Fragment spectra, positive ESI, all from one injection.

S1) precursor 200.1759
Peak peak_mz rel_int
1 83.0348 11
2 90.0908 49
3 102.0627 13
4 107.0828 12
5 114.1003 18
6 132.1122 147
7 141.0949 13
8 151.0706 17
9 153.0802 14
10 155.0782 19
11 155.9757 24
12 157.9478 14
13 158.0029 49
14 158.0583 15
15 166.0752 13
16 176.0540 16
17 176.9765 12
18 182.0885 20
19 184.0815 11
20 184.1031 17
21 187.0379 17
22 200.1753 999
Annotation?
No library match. No formula scored well. Mass differences fit C5H8 to 132.1122. Fragments with one fitting formula: 132.1122 C5H14N3O+, 90.0908 C4H12NO+. Elutes at 1.9 min.

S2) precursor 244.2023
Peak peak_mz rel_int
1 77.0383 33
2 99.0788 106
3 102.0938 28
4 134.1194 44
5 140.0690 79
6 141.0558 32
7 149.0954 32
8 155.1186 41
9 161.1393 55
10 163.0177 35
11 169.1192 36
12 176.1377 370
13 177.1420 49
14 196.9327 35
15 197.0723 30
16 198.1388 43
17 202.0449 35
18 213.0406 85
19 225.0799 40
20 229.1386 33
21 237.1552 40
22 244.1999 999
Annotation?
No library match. No formula scored well. Fragments with one fitting formula: 155.1186 C8H15N2O+. Elutes at 2.1 min.

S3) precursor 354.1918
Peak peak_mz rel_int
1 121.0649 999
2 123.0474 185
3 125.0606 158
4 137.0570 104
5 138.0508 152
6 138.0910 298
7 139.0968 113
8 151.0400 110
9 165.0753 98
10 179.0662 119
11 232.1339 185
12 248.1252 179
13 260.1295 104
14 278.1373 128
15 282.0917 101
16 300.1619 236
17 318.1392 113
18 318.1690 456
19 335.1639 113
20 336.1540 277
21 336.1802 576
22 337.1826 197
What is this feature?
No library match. No formula scored well. Mass differences fit H2O to 336.1802, 2 H2O to 318.1690. Fragments with one fitting formula: 121.0649 C8H9O+. Elutes at 2.2 min.

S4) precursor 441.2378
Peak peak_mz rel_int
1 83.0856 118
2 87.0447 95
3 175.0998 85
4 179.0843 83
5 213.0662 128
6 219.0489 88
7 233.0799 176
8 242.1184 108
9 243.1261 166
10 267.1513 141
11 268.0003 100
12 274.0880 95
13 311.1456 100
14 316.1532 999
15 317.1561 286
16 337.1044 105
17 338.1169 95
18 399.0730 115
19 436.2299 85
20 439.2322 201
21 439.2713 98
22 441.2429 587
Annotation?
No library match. No formula scored well. Fragments with one fitting formula: 87.0447 C4H7O2+, 83.0856 C6H11+. Elutes at 2.6 min.

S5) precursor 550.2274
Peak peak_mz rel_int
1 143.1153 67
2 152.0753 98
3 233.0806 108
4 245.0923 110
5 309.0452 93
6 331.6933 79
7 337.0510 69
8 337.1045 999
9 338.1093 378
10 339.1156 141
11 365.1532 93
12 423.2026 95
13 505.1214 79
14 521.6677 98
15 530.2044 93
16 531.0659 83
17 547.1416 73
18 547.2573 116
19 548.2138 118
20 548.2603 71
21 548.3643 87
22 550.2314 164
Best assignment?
Ion formula probably C27H36NO11+. Some main peaks are unassigned, so the spectrum may be mixed. Elutes at 2.7 min.

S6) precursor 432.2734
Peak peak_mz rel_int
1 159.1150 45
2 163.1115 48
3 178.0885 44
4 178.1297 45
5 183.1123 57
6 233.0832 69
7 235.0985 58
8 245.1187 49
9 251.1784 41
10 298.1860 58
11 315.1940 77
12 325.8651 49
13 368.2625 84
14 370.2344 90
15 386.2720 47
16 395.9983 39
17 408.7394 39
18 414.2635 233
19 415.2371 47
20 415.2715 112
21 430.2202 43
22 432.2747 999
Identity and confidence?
Ion formula probably C25H38NO5+. Elutes at 3.4 min.

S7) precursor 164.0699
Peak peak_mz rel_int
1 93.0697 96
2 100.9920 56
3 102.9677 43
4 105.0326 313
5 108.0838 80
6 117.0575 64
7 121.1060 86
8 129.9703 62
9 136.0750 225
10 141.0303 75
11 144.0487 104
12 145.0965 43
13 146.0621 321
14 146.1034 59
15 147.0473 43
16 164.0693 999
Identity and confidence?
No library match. No formula scored well. Mass differences fit CO to 136.0750. Fragments with one fitting formula: 93.0697 C7H9+. Elutes at 3.6 min.

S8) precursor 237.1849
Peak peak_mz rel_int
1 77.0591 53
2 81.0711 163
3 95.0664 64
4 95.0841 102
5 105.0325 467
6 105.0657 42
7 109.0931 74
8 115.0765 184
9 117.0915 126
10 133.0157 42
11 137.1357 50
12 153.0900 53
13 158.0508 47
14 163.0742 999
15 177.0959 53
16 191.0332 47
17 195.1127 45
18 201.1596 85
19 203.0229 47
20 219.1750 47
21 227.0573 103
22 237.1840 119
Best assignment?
Ion formula probably C15H25O2+. Elutes at 4.2 min.

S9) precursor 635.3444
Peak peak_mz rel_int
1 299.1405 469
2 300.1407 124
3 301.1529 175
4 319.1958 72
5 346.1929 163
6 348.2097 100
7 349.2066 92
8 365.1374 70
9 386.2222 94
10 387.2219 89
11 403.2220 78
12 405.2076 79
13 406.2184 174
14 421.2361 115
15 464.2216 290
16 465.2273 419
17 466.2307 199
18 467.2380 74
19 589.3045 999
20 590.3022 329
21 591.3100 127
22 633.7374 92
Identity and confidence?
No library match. No formula scored well. Mass differences fit C2H6O to 589.3045. Elutes at 4.5 min.

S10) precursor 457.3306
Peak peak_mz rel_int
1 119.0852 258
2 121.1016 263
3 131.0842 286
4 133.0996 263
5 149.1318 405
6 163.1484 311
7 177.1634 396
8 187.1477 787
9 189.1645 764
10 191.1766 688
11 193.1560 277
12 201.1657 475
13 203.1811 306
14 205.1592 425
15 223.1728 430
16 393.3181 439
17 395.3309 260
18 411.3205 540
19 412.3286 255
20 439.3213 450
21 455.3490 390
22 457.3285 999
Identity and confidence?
The ion is C29H45O4+. Elutes at 5.1 min.

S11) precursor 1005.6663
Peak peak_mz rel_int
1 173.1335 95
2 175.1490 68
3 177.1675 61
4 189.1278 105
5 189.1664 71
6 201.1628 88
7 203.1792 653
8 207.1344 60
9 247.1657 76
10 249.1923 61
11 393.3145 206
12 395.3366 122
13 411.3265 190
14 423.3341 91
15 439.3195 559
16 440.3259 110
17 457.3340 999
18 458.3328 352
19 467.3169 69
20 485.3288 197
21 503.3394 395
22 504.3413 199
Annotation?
The ion is C60H93O12+. Elutes at 5.1 min.
Peak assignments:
189.1278 C13H17O+
201.1628 C15H21+
203.1792 C15H23+
393.3145 C28H41O+
411.3265 C28H43O2+
439.3195 C29H43O3+
440.3259 C29H44O3+•
467.3169 C30H43O4+
485.3288 C23H49O10+
504.3413 C30H48O6+•
Chance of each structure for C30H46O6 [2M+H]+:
0.30 Medicagenic acid, CC1(C)CCC2(C(=O)O)CCC3(C)C(=CCC4C5(C)CC(O)C(O)C(C)(C(=O)O)C5CCC43C)C2C1
0.70 something else

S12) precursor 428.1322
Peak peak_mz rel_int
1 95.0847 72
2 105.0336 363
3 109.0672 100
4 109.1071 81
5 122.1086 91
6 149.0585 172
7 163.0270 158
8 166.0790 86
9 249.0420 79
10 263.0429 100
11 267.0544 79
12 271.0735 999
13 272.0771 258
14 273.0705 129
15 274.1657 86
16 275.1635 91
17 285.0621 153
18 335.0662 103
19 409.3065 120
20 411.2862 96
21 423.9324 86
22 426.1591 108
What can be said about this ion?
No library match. No formula scored well. Fragments with one fitting formula: 95.0847 C7H11+. Elutes at 5.4 min.

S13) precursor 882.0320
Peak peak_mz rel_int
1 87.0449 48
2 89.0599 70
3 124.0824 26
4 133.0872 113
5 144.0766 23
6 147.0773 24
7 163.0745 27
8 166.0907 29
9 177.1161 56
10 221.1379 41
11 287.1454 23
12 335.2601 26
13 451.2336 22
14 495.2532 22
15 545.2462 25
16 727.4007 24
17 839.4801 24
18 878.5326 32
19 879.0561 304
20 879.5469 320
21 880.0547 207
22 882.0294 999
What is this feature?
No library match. No formula scored well. Fragments with one fitting formula: 89.0599 C4H9O2+. Often a marker: 89.0599 (polyethylene glycol unit); isomers are possible. Elutes at 6.1 min.

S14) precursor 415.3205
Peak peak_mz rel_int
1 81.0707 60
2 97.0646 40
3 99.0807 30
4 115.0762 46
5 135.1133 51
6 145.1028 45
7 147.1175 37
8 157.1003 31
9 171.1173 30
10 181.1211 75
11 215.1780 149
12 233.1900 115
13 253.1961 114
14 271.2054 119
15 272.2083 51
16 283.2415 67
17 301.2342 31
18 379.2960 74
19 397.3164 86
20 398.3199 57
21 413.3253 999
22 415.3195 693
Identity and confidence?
Ion formula probably C27H43O3+. Elutes at 6.9 min.

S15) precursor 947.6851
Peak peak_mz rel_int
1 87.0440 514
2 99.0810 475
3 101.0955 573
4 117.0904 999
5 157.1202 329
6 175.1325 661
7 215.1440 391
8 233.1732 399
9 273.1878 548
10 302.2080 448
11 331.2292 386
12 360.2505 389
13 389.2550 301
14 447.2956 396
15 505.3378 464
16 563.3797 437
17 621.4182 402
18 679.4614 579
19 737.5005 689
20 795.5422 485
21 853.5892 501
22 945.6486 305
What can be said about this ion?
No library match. No formula scored well. Fragments with one fitting formula: 99.0810 C6H11O+, 87.0440 C4H7O2+. Elutes at 9.8 min.

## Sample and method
Sample origin: Homo sapiens
Instrument: maXis
Sample: material: feces
Project: Danone fermentation study
Accession: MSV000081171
